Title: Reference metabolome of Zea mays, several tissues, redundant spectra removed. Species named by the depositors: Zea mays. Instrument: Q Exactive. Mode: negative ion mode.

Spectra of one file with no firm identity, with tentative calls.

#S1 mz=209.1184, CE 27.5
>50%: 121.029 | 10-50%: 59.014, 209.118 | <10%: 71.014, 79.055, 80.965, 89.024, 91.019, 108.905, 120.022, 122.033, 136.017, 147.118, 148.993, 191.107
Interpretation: Ion formula probably C12H17O3-. The call may need more than this one scan. Confidence 0.84.
Fragment ions: 209.118 C12H17O3- (precursor); 191.107 C12H15O2- (H2O lost); 147.118 C11H15- (CH2O3 lost); 121.029 C7H5O2- (C5H12O lost); 89.024 C3H5O3-; 71.014 C3H3O2-; 59.014 C2H3O2-

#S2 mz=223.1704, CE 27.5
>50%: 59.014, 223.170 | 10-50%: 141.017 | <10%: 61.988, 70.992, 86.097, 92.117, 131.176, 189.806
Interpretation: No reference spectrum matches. Formula candidates: C14H23O2- (38% of fragment height). By mass alone: 59.014 C2H3O2-.

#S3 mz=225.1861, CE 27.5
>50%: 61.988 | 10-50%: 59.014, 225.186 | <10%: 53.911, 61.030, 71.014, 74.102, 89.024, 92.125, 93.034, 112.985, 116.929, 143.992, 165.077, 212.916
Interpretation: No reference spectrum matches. No confident formula. By mass alone: 71.014 C3H3O2-, 59.014 C2H3O2-.

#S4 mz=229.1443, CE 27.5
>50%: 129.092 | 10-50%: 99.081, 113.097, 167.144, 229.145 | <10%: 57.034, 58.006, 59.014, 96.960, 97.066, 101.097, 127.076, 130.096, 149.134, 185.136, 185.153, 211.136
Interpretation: A weak lead: FA 12:1;O2, C12H22O4, [M-H]-. Confidence 0.55.
Fragment ions: 229.145 C12H21O4- (precursor); 167.144 C11H19O- (CH2O3 lost); 149.134 C11H17- (CH4O4 lost); 129.092 C7H13O2-; 127.076 C7H11O2-; 113.097 C7H13O-; 99.081 C6H11O-; 97.066 C6H9O-

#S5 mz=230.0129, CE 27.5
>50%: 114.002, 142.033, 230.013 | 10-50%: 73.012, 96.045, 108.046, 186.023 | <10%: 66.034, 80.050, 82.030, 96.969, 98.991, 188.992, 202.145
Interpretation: Tentatively O=C(O)C1CSC2(C(=O)O)CCC(=O)N12 (C8H9NO5S, [M-H]-). Likely class: Carboxylic acids and derivatives. Confidence 0.54.
Ranked candidates for C8H9NO5S [M-H]-: O=C(O)C1CSC2(C(=O)O)CCC(=O)N12 0.54; not listed 0.46
Fragment ions: 230.013 C8H8NO5S- (precursor); 186.023 C7H8NO3S- (CO2 lost); 142.033 C6H8NOS- (C2O4 lost); 114.002 C4H4NOS-; 108.046 C6H6NO-; 98.991 C4H3OS-; 96.045 C5H6NO-; 82.030 C4H4NO-; 73.012 C3H5S-

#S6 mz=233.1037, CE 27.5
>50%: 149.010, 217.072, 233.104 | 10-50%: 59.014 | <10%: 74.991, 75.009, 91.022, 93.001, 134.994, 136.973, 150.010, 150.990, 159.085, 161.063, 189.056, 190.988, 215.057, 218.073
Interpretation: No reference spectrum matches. Formula candidates: C11H21OS2- (52% of fragment height). If right, neutral C11H22OS2, [M-H]-. Under C11H21OS2-: fragment formulas: 217.072 C10H17OS2-, 149.010 C5H9OS2-, 134.994 C4H7OS2-, 74.991 C2H3OS-.

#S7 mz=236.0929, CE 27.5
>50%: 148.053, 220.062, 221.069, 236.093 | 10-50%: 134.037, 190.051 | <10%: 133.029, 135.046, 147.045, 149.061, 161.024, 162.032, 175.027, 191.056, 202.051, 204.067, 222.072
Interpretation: [M-H]- of C12H15NO4, probably COc1cc(C=CC(=O)NCCO)ccc1O. Likely class: Cinnamic acids and derivatives. Confidence 0.80.
Ranked candidates for C12H15NO4 [M-H]-: COc1cc(C=CC(=O)NCCO)ccc1O 0.80; not listed 0.20
Fragment ions: 236.093 C12H14NO4- (precursor); 221.069 C11H11NO4-•; 220.062 C11H10NO4- (CH4 lost); 190.051 C10H8NO3- (C2H6O lost); 149.061 C9H9O2- (C3H5NO2 lost); 148.053 C9H8O2-•; 147.045 C9H7O2- (C3H7NO2 lost); 135.046 C8H7O2-; 134.037 C8H6O2-•

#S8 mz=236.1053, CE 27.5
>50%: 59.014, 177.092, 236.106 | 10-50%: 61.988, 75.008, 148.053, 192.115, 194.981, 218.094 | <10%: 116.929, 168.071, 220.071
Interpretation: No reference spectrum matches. No confident formula. Neutral losses: H2O to 218.094, CO2 to 192.115. By mass alone: 75.008 C2H3O3-, 59.014 C2H3O2-.
